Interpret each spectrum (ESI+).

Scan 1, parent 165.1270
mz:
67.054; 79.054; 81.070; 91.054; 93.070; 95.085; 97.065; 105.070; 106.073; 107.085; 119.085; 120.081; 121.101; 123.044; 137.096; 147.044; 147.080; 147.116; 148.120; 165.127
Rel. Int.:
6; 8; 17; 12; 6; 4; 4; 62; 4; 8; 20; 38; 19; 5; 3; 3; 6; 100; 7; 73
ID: Mass differences fit H2O to 147.116, C2H6O to 119.085. Small ions: 147.116 C11H15+, 121.101 C9H13+, 120.081 C8H10N+, 119.085 C9H11+, 107.085 C8H11+, 105.070 C8H9+, 93.070 C7H9+, 91.054 C7H7+, 81.070 C6H9+, 79.054 C6H7+, 67.054 C5H7+. Retention 3.8 min.

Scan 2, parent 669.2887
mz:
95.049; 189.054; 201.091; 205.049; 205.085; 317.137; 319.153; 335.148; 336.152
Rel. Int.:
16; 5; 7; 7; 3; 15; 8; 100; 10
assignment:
C6H7O+; C11H9O3+; C13H13O2+; C11H9O4+; -; C18H21O5+; C18H23O5+; C18H23O6+; -
ID: Best ion formula, uncertain: C36H45O12+. Confidence 0.64. Retention 3.7 min.

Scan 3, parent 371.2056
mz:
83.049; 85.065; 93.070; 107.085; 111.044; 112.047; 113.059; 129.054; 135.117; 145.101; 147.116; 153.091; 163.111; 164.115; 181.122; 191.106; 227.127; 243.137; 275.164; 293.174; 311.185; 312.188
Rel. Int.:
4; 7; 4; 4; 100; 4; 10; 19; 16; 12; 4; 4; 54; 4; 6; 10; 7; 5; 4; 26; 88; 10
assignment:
C5H7O+; C5H9O+; -; -; C6H7O2+; -; C6H9O2+; C6H9O3+; C10H15+; C11H13+; -; C9H13O2+; C11H15O+; -; C11H17O2+; C12H15O2+; C12H19O4+; C16H19O2+; -; C17H25O4+; C17H27O5+; -
ID: Ion C19H31O7+, likely [M+H]+ of C19H30O7; structure open. Confidence 0.88. Retention 3.3 min.

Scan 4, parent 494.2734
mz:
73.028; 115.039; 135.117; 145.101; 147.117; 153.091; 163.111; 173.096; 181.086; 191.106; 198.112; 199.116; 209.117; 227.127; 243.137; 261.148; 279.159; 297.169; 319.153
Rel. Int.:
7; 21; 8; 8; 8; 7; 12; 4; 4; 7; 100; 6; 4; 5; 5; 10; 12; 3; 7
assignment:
C3H5O2+; C5H7O3+; C10H15+; C11H13+; C11H15+; C9H13O2+; C11H15O+; -; C10H13O3+; C12H15O2+; C10H16NO3+; -; C12H17O3+; C12H19O4+; C16H19O2+; C16H21O3+; C16H23O4+; -; C18H23O5+
ID: Best ion formula, uncertain: C26H40NO8+. Confidence 0.77. Retention 3.7 min.

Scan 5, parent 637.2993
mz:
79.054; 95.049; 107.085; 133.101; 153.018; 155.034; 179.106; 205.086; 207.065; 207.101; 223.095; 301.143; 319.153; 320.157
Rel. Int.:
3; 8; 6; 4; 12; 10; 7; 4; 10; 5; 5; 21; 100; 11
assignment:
-; C6H7O+; C8H11+; C10H13+; C7H5O4+; C7H7O4+; C11H15O2+; C12H13O3+; C11H11O4+; C12H15O3+; C12H15O4+; C18H21O4+; C18H23O5+; -
ID: Ion C36H45O10+, likely [2M+H]+ of C18H22O5; structure open. This ion alone may not settle the call. Confidence 0.87. Retention 3.6 min.

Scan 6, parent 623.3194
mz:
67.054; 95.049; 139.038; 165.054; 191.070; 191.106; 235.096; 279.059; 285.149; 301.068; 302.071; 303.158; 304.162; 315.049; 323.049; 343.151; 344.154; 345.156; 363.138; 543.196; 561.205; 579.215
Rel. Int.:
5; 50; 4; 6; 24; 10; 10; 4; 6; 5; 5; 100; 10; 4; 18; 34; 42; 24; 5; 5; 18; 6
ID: Small ions: 95.049 C6H7O+, 67.054 C5H7+. Retention 3.5 min.

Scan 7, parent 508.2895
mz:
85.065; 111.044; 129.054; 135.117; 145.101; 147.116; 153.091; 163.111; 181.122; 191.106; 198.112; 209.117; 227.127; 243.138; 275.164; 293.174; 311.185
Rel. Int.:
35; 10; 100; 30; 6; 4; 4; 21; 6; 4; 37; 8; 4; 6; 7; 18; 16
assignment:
C5H9O+; C6H7O2+; C6H9O3+; C10H15+; C11H13+; C11H15+; C9H13O2+; C11H15O+; C11H17O2+; C12H15O2+; C10H16NO3+; C12H17O3+; -; C16H19O2+; C17H23O3+; C17H25O4+; C17H27O5+
ID: Best ion formula, uncertain: C27H42NO8+. Confidence 0.82. Retention 3.8 min.

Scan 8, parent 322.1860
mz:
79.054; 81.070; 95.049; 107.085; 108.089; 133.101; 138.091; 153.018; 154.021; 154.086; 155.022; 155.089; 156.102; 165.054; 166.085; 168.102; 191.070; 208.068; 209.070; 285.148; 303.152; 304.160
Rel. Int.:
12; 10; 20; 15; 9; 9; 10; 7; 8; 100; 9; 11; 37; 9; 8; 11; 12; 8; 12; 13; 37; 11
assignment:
C6H7+; C6H9+; C6H7O+; C8H11+; -; C10H13+; -; C7H5O4+; -; C8H12NO2+; -; -; C8H14NO2+; C9H9O3+; C9H12NO2+; C9H14NO2+; C11H11O3+; -; -; -; -; -
ID: Best ion formula, uncertain: C14H28NO7+. The call may need more than this one scan. Confidence 0.54. Retention 3.7 min.

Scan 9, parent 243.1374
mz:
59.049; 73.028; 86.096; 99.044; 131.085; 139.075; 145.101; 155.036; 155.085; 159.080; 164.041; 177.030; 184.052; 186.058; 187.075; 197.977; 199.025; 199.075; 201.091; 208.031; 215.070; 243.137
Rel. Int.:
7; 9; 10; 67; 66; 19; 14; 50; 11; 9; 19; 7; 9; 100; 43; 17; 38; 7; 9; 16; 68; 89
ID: Mass differences fit C4H8 to 187.075. Small ions: 155.085 C12H11+, 145.101 C11H13+, 131.085 C10H11+, 99.044 C5H7O2+, 86.096 C5H12N+, 73.028 C3H5O2+, 59.049 C3H7O+. Retention 3.6 min.

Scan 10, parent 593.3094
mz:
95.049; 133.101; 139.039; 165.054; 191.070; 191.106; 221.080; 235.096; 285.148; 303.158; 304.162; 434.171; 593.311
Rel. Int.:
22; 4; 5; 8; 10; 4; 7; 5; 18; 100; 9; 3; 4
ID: Formula candidates: C35H45O8+, score 0.84. If C35H45O8+: fragments: 303.158 C18H23O4+, 285.148 C18H21O3+, 235.096 C13H15O4+, 221.080 C12H13O4+, 191.106 C12H15O2+, 191.070 C11H11O3+, 165.054 C9H9O3+, 139.039 C7H7O3+, 133.101 C10H13+, 95.049 C6H7O+. Retention 3.7 min.

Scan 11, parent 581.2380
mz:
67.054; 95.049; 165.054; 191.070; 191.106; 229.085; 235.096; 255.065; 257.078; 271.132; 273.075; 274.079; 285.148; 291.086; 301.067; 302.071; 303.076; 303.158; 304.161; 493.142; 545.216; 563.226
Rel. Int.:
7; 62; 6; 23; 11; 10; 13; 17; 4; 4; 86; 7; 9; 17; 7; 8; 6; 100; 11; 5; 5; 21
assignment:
C5H7+; C6H7O+; C9H9O3+; C11H11O3+; C12H15O2+; C14H13O3+; C13H15O4+; C15H11O4+; -; C17H19O3+; C15H13O5+; -; C18H21O3+; C15H15O6+; -; -; -; C18H23O4+; -; -; C32H33O8+; C32H35O9+
ID: Ion C32H37O10+, likely [M+H]+ of C32H36O10; structure open. Confidence 0.81. Retention 3.5 min.

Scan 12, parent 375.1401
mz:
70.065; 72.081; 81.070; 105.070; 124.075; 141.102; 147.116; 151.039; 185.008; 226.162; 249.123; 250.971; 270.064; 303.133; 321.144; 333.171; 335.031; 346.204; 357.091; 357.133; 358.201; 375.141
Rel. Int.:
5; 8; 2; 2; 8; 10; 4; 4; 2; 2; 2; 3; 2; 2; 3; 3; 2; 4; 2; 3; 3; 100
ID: Formula candidates: C16H19N6O5+, score 0.48; C16H27N2O4S2+, score 0.13; C15H23N2O9+, score 0.08. Small ions: 147.116 C11H15+, 141.102 C7H13N2O+, 124.075 C7H10NO+, 105.070 C8H9+, 81.070 C6H9+, 72.081 C4H10N+, 70.065 C4H8N+. Retention 3.4 min.

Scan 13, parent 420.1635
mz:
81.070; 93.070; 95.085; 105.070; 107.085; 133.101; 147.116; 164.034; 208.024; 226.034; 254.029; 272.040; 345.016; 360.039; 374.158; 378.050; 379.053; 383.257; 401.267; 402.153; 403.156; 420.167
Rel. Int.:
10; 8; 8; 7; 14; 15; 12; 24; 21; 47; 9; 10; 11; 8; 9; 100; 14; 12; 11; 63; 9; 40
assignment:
C6H9+; C7H9+; C7H11+; C8H9+; C8H11+; C10H13+; C11H15+; C8H6NO3+; C9H6NO5+; C9H8NO6+; C10H8NO7+; C10H10NO8+; -; -; C20H24NO6+; -; -; -; -; C21H24NO7+; -; C21H26NO8+ (precursor)
ID: Ion C21H26NO8+, likely [M+H]+ of C21H25NO8; structure open. Confidence 0.91. Retention 3.6 min.

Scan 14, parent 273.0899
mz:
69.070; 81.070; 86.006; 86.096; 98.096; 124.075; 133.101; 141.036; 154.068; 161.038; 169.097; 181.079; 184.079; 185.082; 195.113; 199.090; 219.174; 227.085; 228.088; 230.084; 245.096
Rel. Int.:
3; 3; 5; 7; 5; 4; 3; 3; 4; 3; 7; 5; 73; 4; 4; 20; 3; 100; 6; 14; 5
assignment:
-; -; C3H4NS+; C5H12N+; C6H12N+; -; -; -; -; -; C8H13N2O2+; C9H13N2S+; C9H14NOS+; -; -; C9H15N2OS+; -; C10H15N2O2S+; -; C10H16NO3S+; -
ID: Ion C11H17N2O4S+, likely [M+H]+ of C11H16N2O4S; structure open. Likely class: Carboxylic acids and derivatives. Confidence 0.75. Retention 3.4 min.

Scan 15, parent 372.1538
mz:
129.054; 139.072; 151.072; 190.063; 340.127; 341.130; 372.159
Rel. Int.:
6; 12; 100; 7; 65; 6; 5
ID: Reads as metal adduct ion. Confidence 0.56. Retention 3.6 min.

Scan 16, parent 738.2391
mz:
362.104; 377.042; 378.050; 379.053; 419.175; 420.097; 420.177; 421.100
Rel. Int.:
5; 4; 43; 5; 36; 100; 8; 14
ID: Formula candidates: C37H40NO15+, score 0.16. Retention 3.7 min.

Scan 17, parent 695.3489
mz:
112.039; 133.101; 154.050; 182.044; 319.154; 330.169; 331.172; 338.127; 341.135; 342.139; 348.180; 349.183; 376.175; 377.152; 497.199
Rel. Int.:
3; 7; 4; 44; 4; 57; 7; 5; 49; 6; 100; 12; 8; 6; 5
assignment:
-; C10H13+; C7H8NO3+; C8H8NO4+; -; C19H24NO4+; -; -; -; -; C19H26NO5+; -; C20H26NO6+; C27H21O2+; -
ID: Best ion formula, uncertain: C38H51N2O10+. Confidence 0.53. Retention 3.7 min.

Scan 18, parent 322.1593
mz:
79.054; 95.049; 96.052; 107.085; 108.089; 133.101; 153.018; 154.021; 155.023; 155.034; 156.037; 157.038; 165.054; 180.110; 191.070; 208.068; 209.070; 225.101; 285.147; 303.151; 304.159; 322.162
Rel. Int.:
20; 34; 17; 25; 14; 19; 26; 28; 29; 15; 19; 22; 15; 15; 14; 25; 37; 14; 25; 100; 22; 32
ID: Small ions: 133.101 C10H13+, 107.085 C8H11+, 95.049 C6H7O+, 79.054 C6H7+. Retention 3.7 min.

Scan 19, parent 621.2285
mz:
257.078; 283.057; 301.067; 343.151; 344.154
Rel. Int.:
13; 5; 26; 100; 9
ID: Formula candidates: C32H38NaO11+, score 0.46; C27H42O14P+, score 0.27. Retention 3.5 min.

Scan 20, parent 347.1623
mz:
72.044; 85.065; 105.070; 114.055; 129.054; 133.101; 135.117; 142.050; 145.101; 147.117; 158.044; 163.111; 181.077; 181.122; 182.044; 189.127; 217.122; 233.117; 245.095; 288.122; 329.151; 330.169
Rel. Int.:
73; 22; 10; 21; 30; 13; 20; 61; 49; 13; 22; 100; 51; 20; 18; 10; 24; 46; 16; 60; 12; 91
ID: Mass differences fit H2O to 329.151. Small ions: 163.111 C11H15O+, 158.044 C6H8NO4+, 147.117 C11H15+, 145.101 C11H13+, 142.050 C6H8NO3+, 135.117 C10H15+, 133.101 C10H13+, 129.054 C6H9O3+, 114.055 C5H8NO2+, 105.070 C8H9+, 85.065 C5H9O+, 72.044 C3H6NO+. Retention 3.4 min.

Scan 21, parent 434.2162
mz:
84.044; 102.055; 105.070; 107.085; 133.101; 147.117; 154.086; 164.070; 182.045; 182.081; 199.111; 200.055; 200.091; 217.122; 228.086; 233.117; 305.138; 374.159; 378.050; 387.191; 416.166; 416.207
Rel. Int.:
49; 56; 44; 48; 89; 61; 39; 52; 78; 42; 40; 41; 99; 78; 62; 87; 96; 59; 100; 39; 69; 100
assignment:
C4H6NO+; C4H8NO2+; C8H9+; C8H11+; C10H13+; C11H15+; C8H12NO2+; C9H10NO2+; C8H8NO4+; C9H12NO3+; C14H15O+; C8H10NO5+; C9H14NO4+; C14H17O2+; C10H14NO5+; C14H17O3+; C17H21O5+; C20H24NO6+; -; -; -; C23H30NO6+
ID: Ion C23H32NO7+, likely [M+H]+ of C23H31NO7; structure open. Confidence 0.81. Retention 3.8 min.

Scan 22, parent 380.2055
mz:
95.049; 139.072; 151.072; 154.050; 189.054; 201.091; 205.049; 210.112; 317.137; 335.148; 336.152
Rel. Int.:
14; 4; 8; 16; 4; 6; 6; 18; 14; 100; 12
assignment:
C6H7O+; -; -; C7H8NO3+; C11H9O3+; C13H13O2+; C11H9O4+; C11H16NO3+; C18H21O5+; C18H23O6+; -
ID: Ion C20H30NO6+, likely [M+NH4]+ of C20H26O6; structure open. This scan alone may not settle the call. Confidence 0.78. Retention 3.7 min.

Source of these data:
Organism or sample type: Alternaria
Mass spectrometer: Q Exactive
Sample: time: 3 weeks; material: fungal culture extract; method: C18 reverse phase, positive ESI, Q Exactive; extract: ethyl acetate
Data set: Chemical and Genetic Fungal Diversity
